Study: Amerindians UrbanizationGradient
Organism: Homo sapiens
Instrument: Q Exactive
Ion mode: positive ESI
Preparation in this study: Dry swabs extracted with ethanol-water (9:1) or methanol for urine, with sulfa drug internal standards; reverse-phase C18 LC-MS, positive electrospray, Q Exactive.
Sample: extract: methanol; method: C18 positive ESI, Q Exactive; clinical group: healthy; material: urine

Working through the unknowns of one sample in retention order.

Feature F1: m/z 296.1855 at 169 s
strong (>30%): 76.0396 [C2H6NO2+] 161.1327 [C12H17+] 185.1326 [C14H17+] 203.1432 [C14H19O+] 250.0898 278.0843
medium (5-30%): 79.0545 [C6H7+] 81.0701 [C6H9+] 85.0286 [C4H5O2+] 93.0700 [C7H9+] 95.0856 [C7H11+] 105.0700 [C8H9+] 119.0856 [C9H11+] 122.0965 [C8H12N+] 123.0805 [C8H11O+] 133.1013 [C10H13+] 143.0857 [C11H11+] 145.1013 [C11H13+] 150.0914 [C9H12NO+] 159.1171 [C12H15+] 163.1120 [C11H15O+] 175.1483 [C13H19+]
Assignment: Ion C16H26NO4+, likely [M+H]+ of C16H25NO4; structure open.

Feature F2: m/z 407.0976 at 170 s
strong (>30%): 213.0548 [C13H9O3+] 231.0654 [C13H11O4+]
medium (5-30%): 85.0286 [C4H5O2+] 113.0234 [C5H5O3+] 131.0340 [C5H7O4+] 135.1168 177.1640 185.0598 [C12H9O2+] 195.1382 214.0581 232.0689
weak (<5%): 73.0287 81.0701 141.0183 149.1327 151.1118 157.0650 [C11H9O+] 159.0290 [C6H7O5+] 177.1279 179.1068 187.0754 197.0811
Assignment: Ion C19H19O10+, likely [M+H]+ of C19H18O10; structure open.

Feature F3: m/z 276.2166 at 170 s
strong (>30%): 60.0450 [C2H6NO+] 215.1071 216.1107 217.0864 258.2065 [C14H28NO3+] 276.2170 [C14H30NO4+ (precursor)]
medium (5-30%): 67.0547 [C5H7+] 70.0656 [C4H8N+] 81.0702 [C6H9+] 93.0700 [C7H9+] 95.0857 [C7H11+] 107.0857 [C8H11+] 109.1013 [C8H13+] 119.0857 [C9H11+] 121.1013 [C9H13+] 133.1013 [C10H13+] 152.0710 186.0676 210.1856 [C13H24NO+] 218.0898 222.1857 [C14H24NO+] 240.1961 [C14H26NO2+]
Assignment: Ion C14H30NO4+, likely [M+H]+ of C14H29NO4; structure open. This scan alone may not settle the call.

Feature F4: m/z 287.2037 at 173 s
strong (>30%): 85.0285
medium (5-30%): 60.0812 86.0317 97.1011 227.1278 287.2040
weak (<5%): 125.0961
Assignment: Best ion formula, uncertain: C15H28NO4+. What was isolated is the M+1 isotope of that ion.

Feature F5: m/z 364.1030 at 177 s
strong (>30%): 85.0286 [C4H5O2+] 146.0602 [C9H8NO+] 170.0603 [C11H8NO+] 188.0708 [C11H10NO2+]
medium (5-30%): 71.0132 [C3H3O2+] 73.0288 [C3H5O2+] 84.0810 [C5H10N+] 93.0700 [C7H9+] 107.0856 [C8H11+] 113.0234 [C5H5O3+] 123.0806 [C8H11O+] 130.0653 [C9H8N+] 131.0340 [C5H7O4+] 135.1170 144.0810 [C10H10N+] 159.0291 [C6H7O5+] 219.0876
weak (<5%): 103.0390 141.0185 171.0638 171.0840 189.0745
Assignment: Ion C17H18NO8+, likely [M+H]+ of C17H17NO8; structure open.

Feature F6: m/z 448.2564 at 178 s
strong (>30%): 161.1327 [C12H17+] 201.1639 [C15H21+] 219.1747 [C15H23O+] 255.1017
medium (5-30%): 81.0701 [C6H9+] 85.0286 [C4H5O2+] 95.0856 [C7H11+] 105.0700 [C8H9+] 107.0856 [C8H11+] 109.1013 [C8H13+] 119.0856 [C9H11+] 121.1012 [C9H13+] 131.0856 [C10H11+] 133.1013 [C10H13+] 141.0183 [C6H5O4+] 145.1013 [C11H13+] 159.1171 [C12H15+] 173.1327 [C13H17+] 213.0913 [C14H13O2+] 223.0757 [C15H11O2+] 240.0782 [C15H12O3+•] 273.1120
Assignment: Ion C21H38NO9+, likely [M+NH4]+ of C21H34O9; structure open. This scan alone may not settle the call.

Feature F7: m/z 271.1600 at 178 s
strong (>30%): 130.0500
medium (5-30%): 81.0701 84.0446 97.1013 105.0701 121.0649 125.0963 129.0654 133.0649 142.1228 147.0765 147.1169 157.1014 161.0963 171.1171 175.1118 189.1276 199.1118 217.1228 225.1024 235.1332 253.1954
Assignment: Small ions: 84.0446 C4H6NO+. Formula: undetermined. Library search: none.

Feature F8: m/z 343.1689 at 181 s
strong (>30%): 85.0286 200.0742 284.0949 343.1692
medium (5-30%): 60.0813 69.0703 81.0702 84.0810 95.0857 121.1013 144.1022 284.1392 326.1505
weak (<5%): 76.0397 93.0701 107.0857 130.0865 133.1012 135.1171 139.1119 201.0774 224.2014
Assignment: Losses from the precursor: C3H9N to 284.0949. Small ions: 121.1013 C9H13+, 95.0857 C7H11+, 85.0286 C4H5O2+, 84.0810 C5H10N+, 81.0702 C6H9+, 69.0703 C5H9+, 60.0813 C3H10N+. Ranked ion formulas (unconfirmed): C16H27N2O4S+ (score 0.23, explains 89%). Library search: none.

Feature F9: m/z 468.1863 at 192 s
strong (>30%): 215.1071 [C14H15O2+]
medium (5-30%): 216.1103 217.0862 [C13H13O3+] 257.1173 [C16H17O3+] 275.1276 [C16H19O4+]
weak (<5%): 85.0286 141.0183 228.0785 231.1018 260.1043
Assignment: Best ion formula, uncertain: C22H30NO10+. This ion alone may not settle the call.

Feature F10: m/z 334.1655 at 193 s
strong (>30%): 231.1383 [C15H19O2+] 259.1331 [C16H19O3+]
medium (5-30%): 76.0397 [C2H6NO2+] 85.0286 [C4H5O2+] 86.0320 93.0700 [C7H9+] 107.0856 [C8H11+] 130.0653 [C9H8N+] 135.1169 [C10H15+] 151.0757 [C9H11O2+] 153.1276 [C10H17O+] 165.0912 [C10H13O2+] 179.0706 [C10H11O3+] 189.0912 [C12H13O2+] 199.1119 [C14H15O+] 203.1069 [C13H15O2+] 213.1278 [C15H17O+] 215.1071 [C14H15O2+] 217.1227 [C14H17O2+] 241.1225 [C16H17O2+] 288.1594 [C17H22NO3+] 334.1647 [C18H24NO5+ (precursor)]
Assignment: Ion C18H24NO5+, likely [M+H]+ of C18H23NO5; structure open. Class: Carboxylic acids and derivatives.

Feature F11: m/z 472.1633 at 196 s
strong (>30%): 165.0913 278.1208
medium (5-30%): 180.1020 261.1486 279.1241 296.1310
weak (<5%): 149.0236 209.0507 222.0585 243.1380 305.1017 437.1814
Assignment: Losses from the precursor: C6H8O6 to 296.1310. Ranked ion formulas (unconfirmed): C21H30NO9S+ (score 0.16, explains 89%). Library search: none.

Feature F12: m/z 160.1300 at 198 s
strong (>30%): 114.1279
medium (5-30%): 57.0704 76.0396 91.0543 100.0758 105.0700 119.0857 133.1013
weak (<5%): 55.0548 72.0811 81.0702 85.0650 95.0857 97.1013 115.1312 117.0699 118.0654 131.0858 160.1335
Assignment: Formula: undetermined. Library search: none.

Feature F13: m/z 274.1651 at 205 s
strong (>30%): 57.0705 [C4H9+ (piece *CCCC)] 76.0396 [C2H6NO2+] 84.0446 [C4H6NO+] 102.0551 [C4H8NO2+] 130.0500 [C5H8NO3+] 148.0606 [C5H10NO4+ (piece *NC(CCC(=O)O)C(=O)O)]
medium (5-30%): 81.0701 [C6H9+] 83.0857 [C6H11+] 95.0856 [C7H11+] 109.1013 [C8H13+] 121.1013 [C9H13+] 127.1119 [C8H15O+ (piece *C(=O)CCCCCCC)] 163.1486 [C12H19+] 215.1070 216.1679 228.1022
weak (<5%): 67.0547 [C5H7+] 69.0703 [C5H9+] 93.0700 97.1013 107.0856 [C8H11+] 256.1909
Assignment: [M+H]+ of C13H23NO5, probably Glu-C8:0, CCCCCCCC(=O)NC(CCC(=O)O)C(=O)O. Class: Carboxylic acids and derivatives.
Candidates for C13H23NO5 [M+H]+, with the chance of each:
0.75 Glu-C8:0, CCCCCCCC(=O)NC(CCC(=O)O)C(=O)O
0.25 not listed

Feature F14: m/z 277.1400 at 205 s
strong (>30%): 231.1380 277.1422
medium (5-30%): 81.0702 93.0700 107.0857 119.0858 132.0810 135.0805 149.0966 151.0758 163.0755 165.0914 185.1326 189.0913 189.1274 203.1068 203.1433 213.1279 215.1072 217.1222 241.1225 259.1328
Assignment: Small ions: 119.0858 C9H11+, 107.0857 C8H11+, 93.0700 C7H9+, 81.0702 C6H9+. Formula: undetermined. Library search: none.

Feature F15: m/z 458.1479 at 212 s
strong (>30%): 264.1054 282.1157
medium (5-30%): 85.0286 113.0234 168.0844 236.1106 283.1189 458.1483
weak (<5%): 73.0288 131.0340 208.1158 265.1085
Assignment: Losses from the precursor: C6H8O6 to 282.1157. Small ions: 113.0234 C5H5O3+, 85.0286 C4H5O2+. Ranked ion formulas (unconfirmed): C20H28NO9S+ (score 0.40, explains 100%). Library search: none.

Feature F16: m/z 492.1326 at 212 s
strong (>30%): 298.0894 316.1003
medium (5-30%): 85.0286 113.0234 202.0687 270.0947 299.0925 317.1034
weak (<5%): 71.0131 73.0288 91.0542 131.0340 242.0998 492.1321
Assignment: Losses from the precursor: C6H8O6 to 316.1003. Small ions: 113.0234 C5H5O3+, 85.0286 C4H5O2+. Ranked ion formulas (unconfirmed): C23H26NO9S+ (score 0.21, explains 100%). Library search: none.

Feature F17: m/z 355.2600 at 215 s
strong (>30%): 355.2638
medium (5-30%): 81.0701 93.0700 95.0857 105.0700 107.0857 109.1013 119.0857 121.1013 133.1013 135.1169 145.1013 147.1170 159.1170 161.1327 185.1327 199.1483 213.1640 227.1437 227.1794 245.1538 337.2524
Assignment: Small ions: 161.1327 C12H17+, 159.1170 C12H15+, 147.1170 C11H15+, 145.1013 C11H13+, 135.1169 C10H15+, 133.1013 C10H13+, 121.1013 C9H13+, 119.0857 C9H11+, 109.1013 C8H13+, 107.0857 C8H11+, 105.0700 C8H9+, 95.0857 C7H11+, 93.0700 C7H9+, 81.0701 C6H9+. Formula: undetermined. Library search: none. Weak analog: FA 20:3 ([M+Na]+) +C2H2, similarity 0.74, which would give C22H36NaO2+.

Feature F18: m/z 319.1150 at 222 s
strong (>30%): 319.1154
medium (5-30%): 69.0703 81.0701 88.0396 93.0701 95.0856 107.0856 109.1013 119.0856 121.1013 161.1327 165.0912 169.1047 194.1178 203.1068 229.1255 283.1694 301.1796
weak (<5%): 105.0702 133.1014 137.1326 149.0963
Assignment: Small ions: 161.1327 C12H17+, 137.1326 C10H17+, 133.1014 C10H13+, 121.1013 C9H13+, 119.0856 C9H11+, 109.1013 C8H13+, 107.0856 C8H11+, 105.0702 C8H9+, 95.0856 C7H11+, 93.0701 C7H9+, 88.0396 C3H6NO2+, 81.0701 C6H9+, 69.0703 C5H9+. Ranked ion formulas (unconfirmed): C13H23N2O3S2+ (score 0.15, explains 91%). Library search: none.

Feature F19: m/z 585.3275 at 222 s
strong (>30%): 337.2529 355.2636 [C24H35O2+] 373.2741 [C24H37O3+] 513.2850 [C30H41O7+]
medium (5-30%): 81.0702 [C6H9+] 85.0286 [C4H5O2+] 95.0857 [C7H11+] 107.0856 [C8H11+] 121.1014 [C9H13+] 133.1013 [C10H13+] 135.1170 [C10H15+] 141.0184 [C6H5O4+] 145.1015 [C11H13+] 147.1169 [C11H15+] 159.1171 [C12H15+] 161.1329 [C12H17+] 173.1328 [C13H17+] 199.1483 [C15H19+] 213.1641 [C16H21+] 319.2418 [C24H31+] 356.2669 531.2957 [C30H43O8+]
Assignment: Likely Cholic acid glucuronide, CC(CCC(=O)O)C1CCC2C3C(O)CC4CC(OC5OC(C(=O)O)C(O)C(O)C5O)CCC4(C)C3CC(O)C12C or a close isomer (C30H48O11, [M+H]+). Class: Steroids and steroid derivatives.

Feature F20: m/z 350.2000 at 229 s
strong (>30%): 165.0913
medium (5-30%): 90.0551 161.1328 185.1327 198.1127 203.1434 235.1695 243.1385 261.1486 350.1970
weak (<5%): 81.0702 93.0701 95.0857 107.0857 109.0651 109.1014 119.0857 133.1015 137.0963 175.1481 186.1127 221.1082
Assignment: Small ions: 161.1328 C12H17+, 90.0551 C3H8NO2+. Ranked ion formulas (unconfirmed): C16H32NO5S+ (score 0.16, explains 88%). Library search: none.

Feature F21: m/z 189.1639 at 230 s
strong (>30%): 130.0653 133.1013 [C10H13+] 189.1639 [C14H21+ (precursor)]
medium (5-30%): 81.0701 [C6H9+] 91.0543 [C7H7+] 93.0700 [C7H9+] 95.0857 [C7H11+] 105.0700 [C8H9+] 107.0857 [C8H11+] 119.0857 [C9H11+] 147.1170 [C11H15+] 161.1327 [C12H17+]
weak (<5%): 67.0546 69.0703 79.0545 109.1013 [C8H13+] 121.1013 [C9H13+]
Assignment: The ion is C14H21+. May be an in-source fragment.

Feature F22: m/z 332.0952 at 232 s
strong (>30%): 314.0842 [C17H16NO3S+]
medium (5-30%): 91.0544 [C7H7+] 95.0857 [C7H11+] 97.1013 [C7H13+] 177.1641 195.1745 257.2117 268.0789 [C16H14NOS+] 286.0896 [C16H16NO2S+] 315.0876
weak (<5%): 69.0703 [C5H9+] 81.0702 [C6H9+] 83.0858 [C6H11+] 107.0856 [C8H11+] 109.1014 [C8H13+] 121.1013 [C9H13+] 122.0270 179.0402 213.1852 223.0302 242.0999 332.0956 [C17H18NO4S+ (precursor)]
Assignment: Best ion formula, uncertain: C17H18NO4S+.
